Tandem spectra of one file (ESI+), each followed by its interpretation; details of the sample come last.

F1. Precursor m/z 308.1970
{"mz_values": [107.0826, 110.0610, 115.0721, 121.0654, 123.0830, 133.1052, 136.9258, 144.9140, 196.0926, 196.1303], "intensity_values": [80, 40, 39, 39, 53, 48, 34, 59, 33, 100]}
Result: Small ions: 121.0654 C8H9O+. Retention time: 29.7 min.

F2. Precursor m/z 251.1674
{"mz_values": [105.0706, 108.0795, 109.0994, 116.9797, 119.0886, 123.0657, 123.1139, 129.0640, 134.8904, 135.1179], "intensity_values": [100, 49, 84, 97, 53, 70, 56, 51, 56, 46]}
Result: Unknown. Retention time: 29.7 min.

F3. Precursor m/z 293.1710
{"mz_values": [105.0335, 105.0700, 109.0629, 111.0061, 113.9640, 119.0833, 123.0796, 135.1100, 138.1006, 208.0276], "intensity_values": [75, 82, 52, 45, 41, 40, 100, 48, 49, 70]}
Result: Unknown. Retention time: 29.7 min.

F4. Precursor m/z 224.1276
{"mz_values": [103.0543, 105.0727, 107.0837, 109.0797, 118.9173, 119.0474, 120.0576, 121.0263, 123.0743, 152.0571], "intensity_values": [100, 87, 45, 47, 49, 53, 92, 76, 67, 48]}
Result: Ion formula probably C12H18NO3+. Some main peaks are unassigned, so the spectrum may be mixed. Retention time: 29.8 min.

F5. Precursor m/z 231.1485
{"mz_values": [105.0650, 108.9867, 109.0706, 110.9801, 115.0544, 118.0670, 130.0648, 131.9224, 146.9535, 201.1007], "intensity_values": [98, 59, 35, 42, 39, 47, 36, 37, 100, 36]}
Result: Small ions: 130.0648 C9H8N+, 115.0544 C9H7+. Retention time: 29.8 min.

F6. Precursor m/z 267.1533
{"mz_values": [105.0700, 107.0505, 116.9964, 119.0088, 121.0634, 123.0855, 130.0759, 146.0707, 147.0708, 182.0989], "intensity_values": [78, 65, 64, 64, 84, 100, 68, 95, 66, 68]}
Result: Small ions: 105.0700 C8H9+. Retention time: 29.8 min.

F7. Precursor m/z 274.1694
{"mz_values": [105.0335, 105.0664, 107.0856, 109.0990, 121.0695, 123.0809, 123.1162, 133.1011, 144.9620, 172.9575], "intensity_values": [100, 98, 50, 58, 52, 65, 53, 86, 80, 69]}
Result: Small ions: 123.1162 C9H15+, 107.0856 C8H11+. Retention time: 29.9 min.

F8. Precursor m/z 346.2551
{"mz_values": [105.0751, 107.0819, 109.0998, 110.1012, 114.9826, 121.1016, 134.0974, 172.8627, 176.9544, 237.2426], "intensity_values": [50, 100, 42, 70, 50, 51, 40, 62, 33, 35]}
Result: Small ions: 121.1016 C9H13+. Retention time: 29.9 min.

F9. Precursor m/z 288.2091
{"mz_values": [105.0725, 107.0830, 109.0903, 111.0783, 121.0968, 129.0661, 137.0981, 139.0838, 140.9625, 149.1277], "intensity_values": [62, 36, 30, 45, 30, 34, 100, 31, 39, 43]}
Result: Unknown. Retention time: 29.9 min.

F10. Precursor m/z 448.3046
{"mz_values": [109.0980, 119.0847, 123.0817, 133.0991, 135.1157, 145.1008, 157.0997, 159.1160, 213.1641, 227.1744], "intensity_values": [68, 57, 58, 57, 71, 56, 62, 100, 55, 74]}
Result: The ion is C26H42NO5+. Retention time: 29.9 min.

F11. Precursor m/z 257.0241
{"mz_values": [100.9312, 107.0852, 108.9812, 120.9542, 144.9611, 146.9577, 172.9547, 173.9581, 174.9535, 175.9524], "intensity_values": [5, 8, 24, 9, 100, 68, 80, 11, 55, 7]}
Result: Reads as inorganic or metal-containing ion. Retention time: 30.0 min.

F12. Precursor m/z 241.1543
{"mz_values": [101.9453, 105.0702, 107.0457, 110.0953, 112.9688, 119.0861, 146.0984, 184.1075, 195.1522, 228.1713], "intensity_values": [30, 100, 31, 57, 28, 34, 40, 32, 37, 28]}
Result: The ion is C12H21N2O3+. Some main peaks are unassigned, so the spectrum may be mixed. Retention time: 30.0 min.

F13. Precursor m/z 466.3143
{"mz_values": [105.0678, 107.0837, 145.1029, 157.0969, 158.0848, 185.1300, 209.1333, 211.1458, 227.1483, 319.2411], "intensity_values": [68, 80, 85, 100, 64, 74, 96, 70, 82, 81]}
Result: The ion is C26H44NO6+. Some main peaks are unassigned, so the spectrum may be mixed. Retention time: 30.0 min.

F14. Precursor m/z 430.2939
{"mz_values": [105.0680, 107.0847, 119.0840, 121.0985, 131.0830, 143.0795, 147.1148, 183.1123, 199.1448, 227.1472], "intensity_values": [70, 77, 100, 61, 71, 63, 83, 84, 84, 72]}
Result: The ion is C26H40NO4+. Some main peaks are unassigned, so the spectrum may be mixed. Retention time: 30.0 min.

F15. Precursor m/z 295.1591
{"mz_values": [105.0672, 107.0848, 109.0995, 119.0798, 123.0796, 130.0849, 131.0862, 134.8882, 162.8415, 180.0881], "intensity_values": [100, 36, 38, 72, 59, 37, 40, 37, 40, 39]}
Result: Unknown. Retention time: 30.0 min.

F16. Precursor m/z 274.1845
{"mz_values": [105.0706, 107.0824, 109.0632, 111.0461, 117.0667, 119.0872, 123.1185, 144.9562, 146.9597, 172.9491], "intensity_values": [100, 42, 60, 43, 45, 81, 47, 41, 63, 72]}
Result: No annotation. Retention time: 30.1 min.

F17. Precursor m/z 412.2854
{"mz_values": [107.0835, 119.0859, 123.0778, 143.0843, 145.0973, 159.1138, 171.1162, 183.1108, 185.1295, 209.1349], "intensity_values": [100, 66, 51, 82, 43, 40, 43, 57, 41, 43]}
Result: Small ions: 171.1162 C13H15+, 143.0843 C11H11+, 119.0859 C9H11+. Retention time: 30.1 min.

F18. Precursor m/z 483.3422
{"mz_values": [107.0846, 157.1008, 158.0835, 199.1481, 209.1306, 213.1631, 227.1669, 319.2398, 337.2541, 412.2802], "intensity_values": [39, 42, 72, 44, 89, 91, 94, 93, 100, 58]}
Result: Ion formula probably C26H47N2O6+. This ion alone may not settle the call. Retention time: 30.2 min.
Peaks: 107.0846: C8H11+; 157.1008: C12H13+; 158.0835: C10H10N2+•; 199.1481: C15H19+; 213.1631: C16H21+; 227.1669: C16H21N+•; 319.2398: C24H31+; 412.2802: C23H40O6+•

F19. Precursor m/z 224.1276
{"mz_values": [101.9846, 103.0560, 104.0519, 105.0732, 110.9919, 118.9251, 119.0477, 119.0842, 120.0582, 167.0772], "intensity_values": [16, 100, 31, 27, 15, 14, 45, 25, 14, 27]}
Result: Ion formula probably C12H18NO3+. Some main peaks are unassigned, so the spectrum may be mixed. Retention time: 30.2 min.

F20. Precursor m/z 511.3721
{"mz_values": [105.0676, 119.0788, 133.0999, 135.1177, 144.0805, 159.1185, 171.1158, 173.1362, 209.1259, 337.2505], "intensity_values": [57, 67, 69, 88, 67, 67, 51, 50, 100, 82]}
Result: Small ions: 171.1158 C13H15+, 144.0805 C10H10N+. Retention time: 30.3 min.

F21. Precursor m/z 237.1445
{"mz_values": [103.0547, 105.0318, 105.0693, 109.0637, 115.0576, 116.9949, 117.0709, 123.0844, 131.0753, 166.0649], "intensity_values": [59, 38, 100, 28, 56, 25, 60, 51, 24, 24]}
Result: Unassigned. Retention time: 30.3 min.

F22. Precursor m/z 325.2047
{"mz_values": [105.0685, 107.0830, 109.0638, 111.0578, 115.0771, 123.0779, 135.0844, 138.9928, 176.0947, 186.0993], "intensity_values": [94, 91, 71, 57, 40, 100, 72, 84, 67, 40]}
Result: Unassigned. Retention time: 30.4 min.

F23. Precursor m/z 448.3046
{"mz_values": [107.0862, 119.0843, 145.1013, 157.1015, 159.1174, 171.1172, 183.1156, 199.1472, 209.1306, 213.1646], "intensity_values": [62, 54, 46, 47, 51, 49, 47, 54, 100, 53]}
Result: The ion is C26H42NO5+. A better scan would help confirm this. Retention time: 30.4 min.
Peaks: 107.0862: C8H11+; 119.0843: C9H11+; 145.1013: C11H13+; 157.1015: C12H13+; 159.1174: C12H15+; 171.1172: C13H15+; 183.1156: C14H15+; 199.1472: C15H19+

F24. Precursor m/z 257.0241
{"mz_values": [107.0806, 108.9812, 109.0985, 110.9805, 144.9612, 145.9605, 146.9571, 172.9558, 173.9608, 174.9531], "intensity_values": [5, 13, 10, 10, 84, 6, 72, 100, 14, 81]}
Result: Reads as inorganic or metal-containing ion. Retention time: 30.4 min.

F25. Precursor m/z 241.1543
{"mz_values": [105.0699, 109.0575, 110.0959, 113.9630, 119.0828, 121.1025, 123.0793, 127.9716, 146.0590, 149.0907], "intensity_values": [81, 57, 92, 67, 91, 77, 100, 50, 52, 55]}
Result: Ion formula probably C12H21N2O3+. Some main peaks are unassigned, so the spectrum may be mixed. Retention time: 30.4 min.

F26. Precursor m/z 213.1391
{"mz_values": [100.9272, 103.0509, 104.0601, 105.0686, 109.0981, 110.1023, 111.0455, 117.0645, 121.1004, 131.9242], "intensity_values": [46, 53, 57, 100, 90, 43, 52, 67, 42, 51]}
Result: Small ions: 121.1004 C9H13+. Retention time: 30.4 min.

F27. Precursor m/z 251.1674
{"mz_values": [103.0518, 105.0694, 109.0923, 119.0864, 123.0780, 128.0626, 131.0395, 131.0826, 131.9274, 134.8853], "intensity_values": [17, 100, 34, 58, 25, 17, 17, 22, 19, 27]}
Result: Unassigned. Retention time: 30.5 min.

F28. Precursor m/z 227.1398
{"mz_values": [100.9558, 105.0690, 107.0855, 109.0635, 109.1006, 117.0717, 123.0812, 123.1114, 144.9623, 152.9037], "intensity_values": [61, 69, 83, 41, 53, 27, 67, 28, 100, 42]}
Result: Small ions: 109.1006 C8H13+, 107.0855 C8H11+, 105.0690 C8H9+. Retention time: 30.5 min.

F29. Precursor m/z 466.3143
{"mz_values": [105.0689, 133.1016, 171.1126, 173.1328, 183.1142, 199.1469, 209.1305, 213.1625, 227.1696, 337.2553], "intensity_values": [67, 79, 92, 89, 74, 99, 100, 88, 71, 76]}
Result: The ion is C26H44NO6+. Retention time: 30.5 min.

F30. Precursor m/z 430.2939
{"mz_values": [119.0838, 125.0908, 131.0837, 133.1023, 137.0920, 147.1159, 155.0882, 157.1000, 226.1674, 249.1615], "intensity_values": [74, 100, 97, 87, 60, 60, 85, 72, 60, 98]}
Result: Ion formula probably C26H40NO4+. Some main peaks are unassigned, so the spectrum may be mixed. Retention time: 30.6 min.

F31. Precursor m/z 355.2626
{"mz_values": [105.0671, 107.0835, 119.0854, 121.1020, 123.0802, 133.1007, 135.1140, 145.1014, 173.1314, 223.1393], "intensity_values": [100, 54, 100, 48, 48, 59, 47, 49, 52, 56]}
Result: The ion is C24H35O2+. Some main peaks are unassigned, so the spectrum may be mixed. Retention time: 30.6 min.

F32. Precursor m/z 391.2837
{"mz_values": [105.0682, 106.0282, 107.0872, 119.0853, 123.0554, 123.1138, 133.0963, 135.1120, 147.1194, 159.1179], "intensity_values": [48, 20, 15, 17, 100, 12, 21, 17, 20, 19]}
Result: The ion is C24H39O4+. Some main peaks are unassigned, so the spectrum may be mixed. Retention time: 30.6 min.

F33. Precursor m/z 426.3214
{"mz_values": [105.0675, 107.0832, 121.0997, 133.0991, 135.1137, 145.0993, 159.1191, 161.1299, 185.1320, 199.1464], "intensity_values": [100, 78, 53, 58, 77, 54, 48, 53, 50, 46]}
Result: The ion is C24H44NO5+. Some main peaks are unassigned, so the spectrum may be mixed. Retention time: 30.6 min.

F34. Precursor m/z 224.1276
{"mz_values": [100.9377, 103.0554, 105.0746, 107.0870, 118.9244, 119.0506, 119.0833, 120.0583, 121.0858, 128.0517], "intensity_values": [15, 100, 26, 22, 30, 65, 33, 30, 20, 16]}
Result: Ion formula probably C12H18NO3+. Retention time: 30.7 min.

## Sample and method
Listed for the study as a whole: rat, mouse
MS platform: 6530 QTOF/MS
Preparation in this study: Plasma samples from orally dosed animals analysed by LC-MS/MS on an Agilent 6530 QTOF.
Material: plasma
Study: sildenafil oral dosing in vivo data at rat, mouse
Repository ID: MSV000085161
